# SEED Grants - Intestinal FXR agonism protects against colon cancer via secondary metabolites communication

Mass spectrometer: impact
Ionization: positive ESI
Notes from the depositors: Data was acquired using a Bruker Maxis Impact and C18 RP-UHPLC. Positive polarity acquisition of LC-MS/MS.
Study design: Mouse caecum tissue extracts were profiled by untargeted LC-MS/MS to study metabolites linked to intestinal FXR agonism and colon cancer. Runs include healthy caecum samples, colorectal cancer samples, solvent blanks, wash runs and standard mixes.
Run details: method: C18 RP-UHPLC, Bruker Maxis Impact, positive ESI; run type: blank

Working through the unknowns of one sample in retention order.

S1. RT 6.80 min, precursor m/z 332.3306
77.007 ... 5; 91.055 ... 48 C7H7+; 92.058 ... 17; 131.089 ... 7; 135.088 ... 5
147.080 ... 8; 149.057 ... 15; 155.021 ... 5; 175.005 ... 4; 197.076 ... 4
203.188 ... 5; 206.965 ... 5; 211.928 ... 5; 227.017 ... 6; 240.268 ... 100 C16H34N+ loss of C7H8
241.273 ... 33; 242.269 ... 5; 293.265 ... 4; 315.176 ... 6; 326.821 ... 8
332.331 ... 60 C23H42N+ (precursor)
Interpretation: Ion formula C23H42N+; adduct and structure open. A better scan would help confirm this.

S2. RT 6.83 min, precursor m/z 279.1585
121.028 ... 12 C7H5O2+; 149.023 ... 100 C8H5O3+; 150.028 ... 13; 167.034 ... 2
Interpretation: [M+H]+ of C16H22O4; a weak lead is Dibutyl phthalate, CCCCOC(=O)c1ccccc1C(=O)OCCCC or something close to it. Likely class: Benzene and substituted derivatives.
Possible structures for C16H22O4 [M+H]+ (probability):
  52% Dibutyl phthalate, CCCCOC(=O)c1ccccc1C(=O)OCCCC
  15% Diisobutyl phthalate, CC(C)COC(=O)c1ccccc1C(=O)OCC(C)C
  3% MEHP, CCCCC(CC)COC(=O)c1ccccc1C(=O)O
  30% none of these

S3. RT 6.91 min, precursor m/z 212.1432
92.050 ... 3; 93.057 ... 10 C6H7N+•; 120.080 ... 100 C8H10N+ loss of C7H8; 121.083 ... 9; 134.096 ... 2
135.104 ... 5; 153.068 ... 3; 168.081 ... 5 C12H10N+ loss of C3H8; 169.090 ... 13; 170.096 ... 23 C12H12N+ loss of C3H6
171.100 ... 5; 212.144 ... 37 C15H18N+ (precursor)
Interpretation: Tentatively N-phenyl-4-propan-2-ylaniline, CC(C)c1ccc(Nc2ccccc2)cc1 (C15H17N, [M+H]+). Likely class: Benzene and substituted derivatives.
Possible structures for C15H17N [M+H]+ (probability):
  67% N-phenyl-4-propan-2-ylaniline, CC(C)c1ccc(Nc2ccccc2)cc1
  33% none of these

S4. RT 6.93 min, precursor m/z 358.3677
88.077 ... 2; 105.032 ... 1; 106.086 ... 3 C4H12NO2+; 123.122 ... 1; 175.073 ... 1
184.967 ... 1; 223.975 ... 1; 296.330 ... 1 C20H42N+ loss of C2H6O2; 297.999 ... 1; 313.199 ... 1
314.338 ... 1; 315.341 ... 1; 335.142 ... 1; 339.865 ... 1; 340.356 ... 15 C22H46NO+ loss of H2O
341.362 ... 5; 358.368 ... 100 C22H48NO2+ (precursor)
Interpretation: Ion formula C22H48NO2+; adduct and structure open. A better scan would help confirm this.

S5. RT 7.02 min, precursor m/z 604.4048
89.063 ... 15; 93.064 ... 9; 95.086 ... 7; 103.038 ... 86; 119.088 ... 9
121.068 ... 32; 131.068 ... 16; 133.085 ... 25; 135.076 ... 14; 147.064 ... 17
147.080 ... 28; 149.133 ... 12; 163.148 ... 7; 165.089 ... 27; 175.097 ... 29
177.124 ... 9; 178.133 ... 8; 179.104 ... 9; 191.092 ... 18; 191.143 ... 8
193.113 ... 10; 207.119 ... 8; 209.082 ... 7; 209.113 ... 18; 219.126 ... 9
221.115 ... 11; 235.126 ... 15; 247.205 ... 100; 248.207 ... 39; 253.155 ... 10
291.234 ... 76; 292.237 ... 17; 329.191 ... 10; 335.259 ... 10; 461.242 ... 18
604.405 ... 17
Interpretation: Ion formula C31H58NO10+; adduct and structure open. A better scan would help confirm this.

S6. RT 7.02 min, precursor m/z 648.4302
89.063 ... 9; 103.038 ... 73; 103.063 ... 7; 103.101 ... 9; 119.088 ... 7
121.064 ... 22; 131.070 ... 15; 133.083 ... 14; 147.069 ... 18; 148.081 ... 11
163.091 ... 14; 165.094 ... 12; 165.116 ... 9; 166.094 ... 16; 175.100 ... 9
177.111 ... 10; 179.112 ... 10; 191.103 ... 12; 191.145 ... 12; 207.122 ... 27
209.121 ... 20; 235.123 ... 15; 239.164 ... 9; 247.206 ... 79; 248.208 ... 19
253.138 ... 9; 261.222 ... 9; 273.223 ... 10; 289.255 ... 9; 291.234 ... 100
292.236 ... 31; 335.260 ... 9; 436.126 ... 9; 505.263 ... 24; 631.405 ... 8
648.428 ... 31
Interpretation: Tentative composition C33H62NO11+. The call may need more than this one scan.

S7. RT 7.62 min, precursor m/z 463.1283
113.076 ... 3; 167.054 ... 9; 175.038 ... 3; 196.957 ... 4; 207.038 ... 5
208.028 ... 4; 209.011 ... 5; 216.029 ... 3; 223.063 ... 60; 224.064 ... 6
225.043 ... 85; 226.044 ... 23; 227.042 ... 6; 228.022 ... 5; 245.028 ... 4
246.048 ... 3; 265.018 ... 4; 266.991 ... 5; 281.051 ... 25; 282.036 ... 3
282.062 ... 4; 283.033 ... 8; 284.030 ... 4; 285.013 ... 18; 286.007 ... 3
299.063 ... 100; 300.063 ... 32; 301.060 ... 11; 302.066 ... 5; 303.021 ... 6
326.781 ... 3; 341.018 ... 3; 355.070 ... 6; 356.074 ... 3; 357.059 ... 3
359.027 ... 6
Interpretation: Formula: undetermined. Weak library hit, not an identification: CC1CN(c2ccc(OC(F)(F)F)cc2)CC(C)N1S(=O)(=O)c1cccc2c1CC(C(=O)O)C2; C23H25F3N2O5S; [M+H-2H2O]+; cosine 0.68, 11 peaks.

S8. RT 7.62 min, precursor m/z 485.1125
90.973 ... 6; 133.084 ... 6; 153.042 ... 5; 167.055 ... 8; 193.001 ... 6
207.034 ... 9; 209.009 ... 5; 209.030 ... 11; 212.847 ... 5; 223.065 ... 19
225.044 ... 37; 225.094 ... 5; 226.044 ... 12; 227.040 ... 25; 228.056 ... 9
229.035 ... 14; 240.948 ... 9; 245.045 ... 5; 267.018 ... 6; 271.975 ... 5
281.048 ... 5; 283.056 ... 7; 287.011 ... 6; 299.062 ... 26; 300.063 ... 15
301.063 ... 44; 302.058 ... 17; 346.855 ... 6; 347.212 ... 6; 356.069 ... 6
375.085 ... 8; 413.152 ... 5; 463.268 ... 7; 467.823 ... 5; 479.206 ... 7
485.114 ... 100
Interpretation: Losses from the precursor: C5H7NO3 to 356.069. Formula: undetermined. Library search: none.
